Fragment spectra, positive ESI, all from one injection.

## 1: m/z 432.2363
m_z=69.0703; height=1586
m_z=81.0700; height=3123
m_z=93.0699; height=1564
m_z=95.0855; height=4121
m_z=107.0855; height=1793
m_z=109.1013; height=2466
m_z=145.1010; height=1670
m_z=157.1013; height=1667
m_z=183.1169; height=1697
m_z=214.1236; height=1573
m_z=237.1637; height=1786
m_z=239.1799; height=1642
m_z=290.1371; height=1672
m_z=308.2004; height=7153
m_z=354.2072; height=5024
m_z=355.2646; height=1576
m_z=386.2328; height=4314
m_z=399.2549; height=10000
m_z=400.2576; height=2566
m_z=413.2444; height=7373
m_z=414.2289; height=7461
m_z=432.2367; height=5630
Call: Precursor loses CH2O2 to 386.2328. Low-mass fragments fit 157.1013 C12H13+, 109.1013 C8H13+, 107.0855 C8H11+, 95.0855 C7H11+, 93.0699 C7H9+, 81.0700 C6H9+, 69.0703 C5H9+. Observed at 2.8 min.

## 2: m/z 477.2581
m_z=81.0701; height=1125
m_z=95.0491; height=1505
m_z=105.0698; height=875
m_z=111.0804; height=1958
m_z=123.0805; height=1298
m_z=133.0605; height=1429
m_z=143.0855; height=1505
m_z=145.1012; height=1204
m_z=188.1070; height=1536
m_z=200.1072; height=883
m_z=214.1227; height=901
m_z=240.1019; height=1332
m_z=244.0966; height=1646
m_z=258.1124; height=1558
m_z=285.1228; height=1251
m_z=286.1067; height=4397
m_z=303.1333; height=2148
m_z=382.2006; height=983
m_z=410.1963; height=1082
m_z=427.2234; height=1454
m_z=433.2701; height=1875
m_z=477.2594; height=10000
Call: Tentative composition C25H37N2O7+. (p = 0.79). Observed at 2.6 min.
Assigned peaks: 81.0701 = C6H9+; 95.0491 = C6H7O+; 105.0698 = C8H9+; 111.0804 = C7H11O+; 123.0805 = C8H11O+; 133.0605 = C4H9N2O3+; 143.0855 = C11H11+; 188.1070 = C12H14NO+; 200.1072 = C13H14NO+; 214.1227 = C14H16NO+; 240.1019 = C15H14NO2+; 244.0966 = C14H14NO3+; 258.1124 = C15H16NO3+; 285.1228 = C16H17N2O3+; 286.1067 = C16H16NO4+; 303.1333 = C16H19N2O4+; 382.2006 = C23H28NO4+ loss of C2H9NO3; 410.1963 = C24H28NO5+ loss of CH9NO2; 427.2234 = C24H31N2O5+ loss of CH6O2; 433.2701 = C24H37N2O5+ loss of CO2; 477.2594 = C25H37N2O7+ (precursor)

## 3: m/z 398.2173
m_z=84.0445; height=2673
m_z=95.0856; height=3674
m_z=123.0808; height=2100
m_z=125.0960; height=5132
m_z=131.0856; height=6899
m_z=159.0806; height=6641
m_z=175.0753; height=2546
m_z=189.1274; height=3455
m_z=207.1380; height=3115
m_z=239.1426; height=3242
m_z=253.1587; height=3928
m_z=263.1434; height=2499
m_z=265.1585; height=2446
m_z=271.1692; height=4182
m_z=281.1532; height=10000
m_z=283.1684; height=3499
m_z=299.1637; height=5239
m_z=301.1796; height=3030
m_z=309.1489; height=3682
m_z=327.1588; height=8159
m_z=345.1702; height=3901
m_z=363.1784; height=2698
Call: Tentative composition C20H32NO7+. (p = 0.85). Observed at 2.6 min.
Assigned peaks: 95.0856 = C7H11+; 123.0808 = C8H11O+; 125.0960 = C8H13O+; 159.0806 = C11H11O+; 175.0753 = C11H11O2+; 189.1274 = C13H17O+; 207.1380 = C13H19O2+; 239.1426 = C17H19O+; 253.1587 = C18H21O+; 263.1434 = C19H19O+; 265.1585 = C19H21O+; 271.1692 = C18H23O2+; 281.1532 = C19H21O2+; 283.1684 = C19H23O2+; 299.1637 = C19H23O3+ loss of CH9NO4; 301.1796 = C19H25O3+ loss of CH7NO4; 309.1489 = C20H21O3+ loss of H11NO4; 327.1588 = C20H23O4+ loss of H9NO3; 345.1702 = C20H25O5+ loss of 2 H2O + NH3

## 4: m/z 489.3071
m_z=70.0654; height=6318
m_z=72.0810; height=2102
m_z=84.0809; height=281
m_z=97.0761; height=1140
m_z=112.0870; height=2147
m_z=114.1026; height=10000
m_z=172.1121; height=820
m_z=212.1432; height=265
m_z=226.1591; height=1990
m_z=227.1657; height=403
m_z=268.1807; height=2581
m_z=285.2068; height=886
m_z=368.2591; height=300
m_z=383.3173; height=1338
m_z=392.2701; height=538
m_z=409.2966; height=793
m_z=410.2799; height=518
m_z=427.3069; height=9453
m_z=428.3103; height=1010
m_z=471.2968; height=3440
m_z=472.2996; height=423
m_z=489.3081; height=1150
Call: Tentative composition C26H41N4O5+. (p = 0.64). Observed at 2.6 min.
Assigned peaks: 70.0654 = C4H8N+; 72.0810 = C4H10N+; 97.0761 = C5H9N2+; 112.0870 = C5H10N3+; 114.1026 = C5H12N3+; 172.1121 = C12H14N+; 226.1591 = C16H20N+; 268.1807 = C17H22N3+; 383.3173 = C24H39N4+; 392.2701 = C25H34N3O+ loss of CH7NO4; 410.2799 = C25H36N3O2+ loss of CH5NO3; 427.3069 = C25H39N4O2+ loss of CH2O3; 471.2968 = C26H39N4O4+ loss of H2O; 489.3081 = C26H41N4O5+ (precursor)

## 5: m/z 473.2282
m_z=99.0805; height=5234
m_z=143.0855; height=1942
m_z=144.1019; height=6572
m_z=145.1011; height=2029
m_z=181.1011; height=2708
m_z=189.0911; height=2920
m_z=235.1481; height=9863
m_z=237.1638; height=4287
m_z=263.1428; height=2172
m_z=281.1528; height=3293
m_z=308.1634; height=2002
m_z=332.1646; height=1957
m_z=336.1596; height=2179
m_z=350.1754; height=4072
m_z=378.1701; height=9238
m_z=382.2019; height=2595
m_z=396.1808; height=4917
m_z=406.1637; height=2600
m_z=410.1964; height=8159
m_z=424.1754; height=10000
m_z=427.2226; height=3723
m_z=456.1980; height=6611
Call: Tentative composition C25H33N2O7+. (p = 0.81). Observed at 2.7 min.
Assigned peaks: 99.0805 = C6H11O+; 143.0855 = C11H11+; 144.1019 = C7H14NO2+; 181.1011 = C14H13+; 189.0911 = C12H13O2+; 235.1481 = C18H19+; 237.1638 = C18H21+; 263.1428 = C19H19O+; 281.1528 = C19H21O2+; 308.1634 = C20H22NO2+; 332.1646 = C22H22NO2+; 336.1596 = C21H22NO3+; 350.1754 = C22H24NO3+; 378.1701 = C23H24NO4+ loss of C2H9NO3; 382.2019 = C23H28NO4+ loss of C2H5NO3; 396.1808 = C23H26NO5+ loss of C2H7NO2; 406.1637 = C24H24NO5+ loss of CH9NO2; 410.1964 = C24H28NO5+ loss of CH5NO2; 424.1754 = C24H26NO6+ loss of CH7NO; 427.2226 = C24H31N2O5+ loss of CH2O2

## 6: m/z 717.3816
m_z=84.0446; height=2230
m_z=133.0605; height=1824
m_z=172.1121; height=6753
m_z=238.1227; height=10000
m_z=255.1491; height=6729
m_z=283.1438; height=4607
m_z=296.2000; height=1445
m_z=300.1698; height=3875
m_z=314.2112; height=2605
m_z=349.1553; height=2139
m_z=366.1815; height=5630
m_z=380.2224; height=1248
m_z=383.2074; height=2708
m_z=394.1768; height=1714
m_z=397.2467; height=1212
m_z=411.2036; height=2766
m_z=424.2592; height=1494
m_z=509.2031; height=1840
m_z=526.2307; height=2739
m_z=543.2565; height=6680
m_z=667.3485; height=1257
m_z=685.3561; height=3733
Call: Precursor loses CH4O to 685.3561. Low-mass fragments fit 172.1121 C12H14N+, 84.0446 C4H6NO+. Observed at 2.8 min.

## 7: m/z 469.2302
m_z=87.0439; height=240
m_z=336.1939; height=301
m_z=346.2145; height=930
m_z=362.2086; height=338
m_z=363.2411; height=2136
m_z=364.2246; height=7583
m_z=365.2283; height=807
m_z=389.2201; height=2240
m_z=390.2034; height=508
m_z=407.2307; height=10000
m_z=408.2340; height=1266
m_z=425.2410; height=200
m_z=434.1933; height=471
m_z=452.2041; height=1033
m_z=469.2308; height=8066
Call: Tentative composition C24H34N2NaO6+. (p = 0.61). Observed at 2.7 min.
Assigned peaks: 346.2145 = C22H29NNaO+; 363.2411 = C22H32N2NaO+; 364.2246 = C22H31NNaO2+; 389.2201 = C23H30N2NaO2+ loss of CH4O4; 390.2034 = C23H29NNaO3+ loss of CH5NO3; 407.2307 = C23H32N2NaO3+ loss of CH2O3; 452.2041 = C24H31NNaO6+ loss of NH3; 469.2308 = C24H34N2NaO6+ (precursor)

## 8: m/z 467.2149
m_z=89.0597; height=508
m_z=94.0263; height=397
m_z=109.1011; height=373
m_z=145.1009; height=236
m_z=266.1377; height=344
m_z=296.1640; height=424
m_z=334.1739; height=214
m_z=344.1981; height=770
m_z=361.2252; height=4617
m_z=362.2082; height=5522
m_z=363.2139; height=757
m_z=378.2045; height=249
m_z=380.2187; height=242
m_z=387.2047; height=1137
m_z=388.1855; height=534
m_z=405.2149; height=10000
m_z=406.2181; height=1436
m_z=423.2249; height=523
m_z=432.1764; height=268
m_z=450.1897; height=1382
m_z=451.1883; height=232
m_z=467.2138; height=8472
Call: C24H32N2NaO6+; most likely C24H32N2O6 as [M+Na]+. No structure assigned. (p = 0.79). Observed at 2.7 min.
Assigned peaks: 296.1640 = C19H22NO2+; 344.1981 = C22H27NNaO+; 361.2252 = C22H30N2NaO+; 362.2082 = C22H29NNaO2+; 387.2047 = C23H28N2NaO2+ loss of CH4O4; 405.2149 = C23H30N2NaO3+ loss of CH2O3; 423.2249 = C23H32N2NaO4+ loss of CO2; 450.1897 = C24H29NNaO6+ loss of NH3; 467.2138 = C24H32N2NaO6+ (precursor)

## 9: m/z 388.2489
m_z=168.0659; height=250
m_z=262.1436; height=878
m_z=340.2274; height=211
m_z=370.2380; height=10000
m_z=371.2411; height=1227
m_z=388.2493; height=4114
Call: Tentative composition C23H34NO4+. (p = 0.65). Observed at 2.7 min.
Assigned peaks: 262.1436 = C15H20NO3+; 370.2380 = C23H32NO3+ loss of H2O; 388.2493 = C23H34NO4+ (precursor)

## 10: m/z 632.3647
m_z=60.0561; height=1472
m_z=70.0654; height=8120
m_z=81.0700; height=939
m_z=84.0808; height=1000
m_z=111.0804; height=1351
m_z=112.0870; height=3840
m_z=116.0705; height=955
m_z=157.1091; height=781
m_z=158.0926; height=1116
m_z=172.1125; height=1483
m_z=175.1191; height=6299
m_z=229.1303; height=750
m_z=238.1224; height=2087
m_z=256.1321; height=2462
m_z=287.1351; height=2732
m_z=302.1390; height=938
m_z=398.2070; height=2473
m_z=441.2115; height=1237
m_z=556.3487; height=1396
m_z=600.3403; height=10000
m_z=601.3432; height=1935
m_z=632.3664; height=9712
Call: Tentative formulas, best first: C32H50N5O8+ (95% of fragment height). Precursor loses CH4O to 600.3403. Low-mass fragments fit 172.1125 C12H14N+, 158.0926 C6H12N3O2+, 116.0705 C5H10NO2+, 112.0870 C5H10N3+, 111.0804 C7H11O+, 84.0808 C5H10N+, 81.0700 C6H9+, 70.0654 C4H8N+. Observed at 2.8 min.

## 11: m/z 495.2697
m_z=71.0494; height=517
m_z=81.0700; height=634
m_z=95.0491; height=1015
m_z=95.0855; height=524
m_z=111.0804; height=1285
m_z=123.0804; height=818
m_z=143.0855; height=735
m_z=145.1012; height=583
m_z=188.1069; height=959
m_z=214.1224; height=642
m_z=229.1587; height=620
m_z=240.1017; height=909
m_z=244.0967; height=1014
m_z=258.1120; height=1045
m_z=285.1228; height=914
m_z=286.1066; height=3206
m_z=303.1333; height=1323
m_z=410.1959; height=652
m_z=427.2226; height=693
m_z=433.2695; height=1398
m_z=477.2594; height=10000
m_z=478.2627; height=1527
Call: Tentative composition C25H39N2O8+. This ion alone may not settle the call. (p = 0.72). Observed at 2.6 min.
Assigned peaks: 71.0494 = C4H7O+; 81.0700 = C6H9+; 95.0491 = C6H7O+; 95.0855 = C7H11+; 111.0804 = C7H11O+; 123.0804 = C8H11O+; 143.0855 = C11H11+; 188.1069 = C12H14NO+; 214.1224 = C14H16NO+; 229.1587 = C16H21O+; 240.1017 = C15H14NO2+; 244.0967 = C14H14NO3+; 258.1120 = C15H16NO3+; 303.1333 = C16H19N2O4+; 410.1959 = C24H28NO5+ loss of CH11NO3; 427.2226 = C24H31N2O5+ loss of CH8O3; 433.2695 = C24H37N2O5+ loss of CH2O3; 477.2594 = C25H37N2O7+ loss of H2O

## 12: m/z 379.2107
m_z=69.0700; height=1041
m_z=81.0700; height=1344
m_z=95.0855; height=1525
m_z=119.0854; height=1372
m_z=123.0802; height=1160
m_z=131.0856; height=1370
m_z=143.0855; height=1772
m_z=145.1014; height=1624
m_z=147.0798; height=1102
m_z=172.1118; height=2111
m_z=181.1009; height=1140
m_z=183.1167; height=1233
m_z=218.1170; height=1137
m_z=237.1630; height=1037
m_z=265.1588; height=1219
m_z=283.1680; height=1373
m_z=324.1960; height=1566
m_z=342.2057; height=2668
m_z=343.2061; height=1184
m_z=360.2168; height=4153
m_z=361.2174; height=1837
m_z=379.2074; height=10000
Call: Low-mass fragments fit 172.1118 C12H14N+, 143.0855 C11H11+, 119.0854 C9H11+, 95.0855 C7H11+, 81.0700 C6H9+, 69.0700 C5H9+. Observed at 2.6 min.

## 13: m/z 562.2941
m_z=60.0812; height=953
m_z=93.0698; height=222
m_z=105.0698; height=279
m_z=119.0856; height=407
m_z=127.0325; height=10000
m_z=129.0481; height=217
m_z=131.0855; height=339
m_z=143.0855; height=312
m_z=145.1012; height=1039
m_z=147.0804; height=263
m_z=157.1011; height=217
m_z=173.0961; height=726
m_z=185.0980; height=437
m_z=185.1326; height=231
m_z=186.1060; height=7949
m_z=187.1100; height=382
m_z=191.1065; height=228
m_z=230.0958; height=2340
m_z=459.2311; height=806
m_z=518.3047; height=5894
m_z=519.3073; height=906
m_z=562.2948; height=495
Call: Tentative formulas, best first: C29H44N3O6S+ (95% of fragment height). Precursor loses CO2 to 518.3047. Low-mass fragments fit 60.0812 C3H10N+. Observed at 2.6 min.

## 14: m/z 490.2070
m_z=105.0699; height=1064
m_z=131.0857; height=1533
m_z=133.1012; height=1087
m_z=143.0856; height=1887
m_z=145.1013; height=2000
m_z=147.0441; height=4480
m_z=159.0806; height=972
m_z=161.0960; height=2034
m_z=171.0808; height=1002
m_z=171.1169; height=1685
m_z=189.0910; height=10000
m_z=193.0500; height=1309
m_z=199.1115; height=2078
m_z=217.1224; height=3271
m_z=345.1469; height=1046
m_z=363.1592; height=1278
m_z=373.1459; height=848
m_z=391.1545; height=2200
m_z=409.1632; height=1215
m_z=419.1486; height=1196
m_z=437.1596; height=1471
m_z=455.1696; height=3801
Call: Tentative composition C25H32NO9+. (p = 0.80). Observed at 2.6 min.
Assigned peaks: 105.0699 = C8H9+; 133.1012 = C10H13+; 143.0856 = C11H11+; 147.0441 = C9H7O2+; 159.0806 = C11H11O+; 161.0960 = C11H13O+; 171.0808 = C12H11O+; 171.1169 = C13H15+; 189.0910 = C12H13O2+; 193.0500 = C10H9O4+; 199.1115 = C14H15O+; 217.1224 = C14H17O2+; 363.1592 = C23H23O4+; 391.1545 = C24H23O5+ loss of CH9NO4; 409.1632 = C24H25O6+ loss of CH7NO3; 419.1486 = C25H23O6+ loss of H9NO3; 437.1596 = C25H25O7+ loss of 2 H2O + NH3; 455.1696 = C25H27O8+ loss of H2O + NH3

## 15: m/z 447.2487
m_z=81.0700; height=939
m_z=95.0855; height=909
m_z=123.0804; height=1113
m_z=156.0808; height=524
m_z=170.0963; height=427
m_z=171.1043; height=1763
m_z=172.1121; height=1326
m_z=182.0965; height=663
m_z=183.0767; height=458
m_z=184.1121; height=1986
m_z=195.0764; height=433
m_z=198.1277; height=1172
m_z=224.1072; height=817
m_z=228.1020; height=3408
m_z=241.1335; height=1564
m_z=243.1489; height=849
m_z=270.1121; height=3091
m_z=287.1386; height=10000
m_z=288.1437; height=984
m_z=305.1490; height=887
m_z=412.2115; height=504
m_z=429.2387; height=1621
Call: C24H35N2O6+; most likely C24H34N2O6 as [M+H]+. No structure assigned. (p = 0.78). Observed at 2.8 min.
Assigned peaks: 81.0700 = C6H9+; 95.0855 = C7H11+; 123.0804 = C8H11O+; 156.0808 = C11H10N+; 170.0963 = C12H12N+; 171.1043 = C12H13N+•; 172.1121 = C12H14N+; 182.0965 = C13H12N+; 183.0767 = C8H11N2O3+; 184.1121 = C13H14N+; 195.0764 = C9H11N2O3+; 198.1277 = C14H16N+; 224.1072 = C15H14NO+; 228.1020 = C14H14NO2+; 241.1335 = C15H17N2O+; 243.1489 = C15H19N2O+; 270.1121 = C16H16NO3+; 287.1386 = C16H19N2O3+; 305.1490 = C16H21N2O4+; 412.2115 = C24H30NO5+ loss of H2O + NH3; 429.2387 = C24H33N2O5+ loss of H2O

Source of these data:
Source given for the study: environmental samples
Instrument: Q Exactive
Preparation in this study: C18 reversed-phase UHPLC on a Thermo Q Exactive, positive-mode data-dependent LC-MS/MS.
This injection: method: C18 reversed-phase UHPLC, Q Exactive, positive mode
Title: EMP 500 Metabolomics
